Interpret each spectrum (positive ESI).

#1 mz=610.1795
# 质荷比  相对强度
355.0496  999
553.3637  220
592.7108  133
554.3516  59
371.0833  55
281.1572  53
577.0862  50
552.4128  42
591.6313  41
Reads as siloxane background ion. This scan alone may not settle the call. Retention 60.5 min.

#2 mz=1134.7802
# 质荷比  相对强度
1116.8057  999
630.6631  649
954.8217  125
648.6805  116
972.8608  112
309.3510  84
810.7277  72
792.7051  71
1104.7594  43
Best ion formula, uncertain: C60H112NO18+. This scan alone may not settle the call. Some main peaks are unassigned, so the spectrum may be mixed. Retention 60.6 min.

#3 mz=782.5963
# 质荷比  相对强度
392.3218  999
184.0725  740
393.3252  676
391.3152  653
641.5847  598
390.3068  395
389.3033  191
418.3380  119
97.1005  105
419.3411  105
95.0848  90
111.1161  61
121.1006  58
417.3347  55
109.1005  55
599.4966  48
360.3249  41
Fragments with one fitting formula: 121.1006 C9H13+, 111.1161 C8H15+, 109.1005 C8H13+, 97.1005 C7H13+, 95.0848 C7H11+. Retention 60.6 min.

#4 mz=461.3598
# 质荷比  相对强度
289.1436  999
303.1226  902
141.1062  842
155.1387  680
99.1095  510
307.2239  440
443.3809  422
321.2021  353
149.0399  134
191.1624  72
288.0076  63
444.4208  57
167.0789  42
Best ion formula, uncertain: C29H49O4+. Some main peaks are unassigned, so the spectrum may be mixed. Retention 60.7 min.

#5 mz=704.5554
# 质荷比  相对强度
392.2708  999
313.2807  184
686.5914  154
Best ion formula, uncertain: C39H79NO7P+. This scan alone may not settle the call. Retention 60.8 min.

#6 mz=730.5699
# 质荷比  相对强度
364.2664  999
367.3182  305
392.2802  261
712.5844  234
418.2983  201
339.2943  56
Ion formula C41H81NO7P+; adduct and structure open. Retention 60.9 min.

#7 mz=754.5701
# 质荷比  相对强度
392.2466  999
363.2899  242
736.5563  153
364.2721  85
Best ion formula, uncertain: C43H81NO7P+. Likely class: Glycerophospholipids. Retention 61.0 min.
Peak assignments: 363.2899 = C26H37N+•

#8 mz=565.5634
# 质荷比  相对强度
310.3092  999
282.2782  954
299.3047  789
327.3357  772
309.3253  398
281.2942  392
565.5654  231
Likely N-[2-(hexadecanoylamino)ethyl]octadecanamide, CCCCCCCCCCCCCCCCCC(=O)NCCNC(=O)CCCCCCCCCCCCCCC or a close isomer (C36H72N2O2, [M+H]+). Retention 61.0 min.
Candidates for C36H72N2O2 [M+H]+, with the chance of each: N-[2-(hexadecanoylamino)ethyl]octadecanamide, CCCCCCCCCCCCCCCCCC(=O)NCCNC(=O)CCCCCCCCCCCCCCC, p=73%; none of these, p=27%
Peak assignments: 565.5654 = precursor; 327.3357 = C20H43N2O+; 310.3092 = C20H40NO+; 309.3253 = C20H41N2+; 299.3047 = C18H39N2O+; 282.2782 = C18H36NO+; 281.2942 = C18H37N2+

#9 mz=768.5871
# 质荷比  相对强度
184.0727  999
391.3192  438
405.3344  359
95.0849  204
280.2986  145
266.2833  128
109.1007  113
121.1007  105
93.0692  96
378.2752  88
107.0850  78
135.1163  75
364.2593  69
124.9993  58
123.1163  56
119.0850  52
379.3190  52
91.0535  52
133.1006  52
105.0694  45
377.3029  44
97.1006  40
Best ion formula, uncertain: C44H83NO7P+. Retention 61.2 min.
Peak assignments: 405.3344 = C26H45O3+; 391.3192 = C25H43O3+; 379.3190 = C24H43O3+; 378.2752 = C19H41NO4P+; 377.3029 = C24H41O3+; 364.2593 = C18H39NO4P+; 280.2986 = C19H38N+; 266.2833 = C18H36N+; 184.0727 = C5H15NO4P+; 135.1163 = C10H15+; 133.1006 = C10H13+; 124.9993 = C2H6O4P+; 123.1163 = C9H15+; 121.1007 = C9H13+; 119.0850 = C9H11+; 109.1007 = C8H13+; 107.0850 = C8H11+; 105.0694 = C8H9+; 97.1006 = C7H13+; 95.0849 = C7H11+; 93.0692 = C7H9+; 91.0535 = C7H7+

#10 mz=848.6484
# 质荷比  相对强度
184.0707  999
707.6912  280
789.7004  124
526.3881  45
Ion formula C50H91NO7P+; adduct and structure open. Retention 61.3 min.

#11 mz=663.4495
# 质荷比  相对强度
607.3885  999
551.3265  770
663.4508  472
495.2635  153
Likely Tris(2,4-di-tert-butylphenyl)phosphate, CC(C)(C)c1ccc(OP(=O)(Oc2ccc(C(C)(C)C)cc2C(C)(C)C)Oc2ccc(C(C)(C)C)cc2C(C)(C)C)c(C(C)(C)C)c1 (C42H63O4P, [M+H]+). Retention 61.3 min.
Candidates for C42H63O4P [M+H]+, with the chance of each: Tris(2,4-di-tert-butylphenyl)phosphate, CC(C)(C)c1ccc(OP(=O)(Oc2ccc(C(C)(C)C)cc2C(C)(C)C)Oc2ccc(C(C)(C)C)cc2C(C)(C)C)c(C(C)(C)C)c1, p=78%; none of these, p=22%
Peak assignments: 663.4508 = precursor; 607.3885 = C38H56O4P+ (C4H8 lost); 551.3265 = C34H48O4P+; 495.2635 = C30H40O4P+

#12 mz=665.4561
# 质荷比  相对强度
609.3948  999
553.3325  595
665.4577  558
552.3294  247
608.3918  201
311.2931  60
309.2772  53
Best ion formula, uncertain: C42H64O4P+. What was isolated is the M+2 isotope of that ion. Retention 61.3 min.

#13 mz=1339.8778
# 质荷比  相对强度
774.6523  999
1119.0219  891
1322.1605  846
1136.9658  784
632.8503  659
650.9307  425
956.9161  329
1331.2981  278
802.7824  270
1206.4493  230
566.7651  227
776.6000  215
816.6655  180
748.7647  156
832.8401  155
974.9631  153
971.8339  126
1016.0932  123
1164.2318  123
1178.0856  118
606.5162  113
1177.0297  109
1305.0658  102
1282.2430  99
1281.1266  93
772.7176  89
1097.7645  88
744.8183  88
Best ion formula, uncertain: C68H127N2O23+. This ion alone may not settle the call. Some main peaks are unassigned, so the spectrum may be mixed. Retention 61.3 min.

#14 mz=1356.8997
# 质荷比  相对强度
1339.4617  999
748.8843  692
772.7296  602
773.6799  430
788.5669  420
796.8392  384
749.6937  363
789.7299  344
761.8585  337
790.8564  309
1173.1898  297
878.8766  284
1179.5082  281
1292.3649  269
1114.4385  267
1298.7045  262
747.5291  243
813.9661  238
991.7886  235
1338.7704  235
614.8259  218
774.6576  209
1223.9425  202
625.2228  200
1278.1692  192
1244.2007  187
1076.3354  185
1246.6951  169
Best ion formula, uncertain: C68H130N3O23+. This ion alone may not settle the call. Some main peaks are unassigned, so the spectrum may be mixed. Retention 61.4 min.

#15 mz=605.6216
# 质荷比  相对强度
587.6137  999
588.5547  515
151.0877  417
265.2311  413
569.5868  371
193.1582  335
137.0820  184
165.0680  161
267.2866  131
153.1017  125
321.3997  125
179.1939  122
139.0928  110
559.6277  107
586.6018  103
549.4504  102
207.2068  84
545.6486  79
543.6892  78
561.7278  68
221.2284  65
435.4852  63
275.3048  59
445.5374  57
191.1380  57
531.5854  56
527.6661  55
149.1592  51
Best ion formula, uncertain: C41H81O2+. This scan alone may not settle the call. Retention 61.5 min.

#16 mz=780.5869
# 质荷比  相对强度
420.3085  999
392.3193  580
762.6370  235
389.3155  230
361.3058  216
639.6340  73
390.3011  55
Best ion formula, uncertain: C45H83NO7P+. This scan alone may not settle the call. Retention 61.7 min.
Peak assignments: 420.3085 = C25H42NO4+; 389.3155 = C22H46O3P+

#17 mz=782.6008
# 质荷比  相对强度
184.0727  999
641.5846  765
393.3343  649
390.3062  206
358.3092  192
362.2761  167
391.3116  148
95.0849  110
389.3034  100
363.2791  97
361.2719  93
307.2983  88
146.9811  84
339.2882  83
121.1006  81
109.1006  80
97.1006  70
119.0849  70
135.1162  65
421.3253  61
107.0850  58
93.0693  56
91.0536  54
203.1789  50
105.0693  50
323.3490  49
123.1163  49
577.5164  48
Best ion formula, uncertain: C45H85NO7P+. Likely class: Glycerophospholipids. This scan alone may not settle the call. Retention 61.7 min.
Peak assignments: 641.5846 = C43H77O3+; 577.5164 = C37H69O4+; 393.3343 = C25H45O3+; 389.3034 = C25H41O3+; 361.2719 = C23H37O3+; 358.3092 = C24H40NO+; 339.2882 = C21H39O3+; 307.2983 = C21H39O+; 203.1789 = C15H23+; 184.0727 = C5H15NO4P+; 135.1162 = C10H15+; 123.1163 = C9H15+; 121.1006 = C9H13+; 119.0849 = C9H11+; 109.1006 = C8H13+; 107.0850 = C8H11+; 105.0693 = C8H9+; 97.1006 = C7H13+; 95.0849 = C7H11+; 93.0693 = C7H9+; 91.0536 = C7H7+

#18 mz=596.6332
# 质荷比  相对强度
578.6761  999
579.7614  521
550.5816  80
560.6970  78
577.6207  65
Reads as inorganic or metal-containing ion. Retention 61.8 min.

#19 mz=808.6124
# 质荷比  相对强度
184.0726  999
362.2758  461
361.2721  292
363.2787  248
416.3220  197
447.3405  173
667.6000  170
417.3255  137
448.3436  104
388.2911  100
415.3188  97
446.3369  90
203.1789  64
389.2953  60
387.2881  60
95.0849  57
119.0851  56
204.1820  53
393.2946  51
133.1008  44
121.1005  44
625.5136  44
Fragments with one fitting formula: 119.0851 C9H11+, 95.0849 C7H11+. Retention 61.9 min.

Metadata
Source: Homo sapiens
MS platform: LTQ Orbitrap Velos
This injection: time: 12 h; method: lipidomics, positive mode, HSS T3 column, LTQ Orbitrap Velos; extract: MPLEx chloroform phase (lipids); material: primary human microvascular endothelial cells; treatment: mock infection
Data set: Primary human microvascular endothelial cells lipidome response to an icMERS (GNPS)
Keywords: omics, lipidomics, MERS-CoV
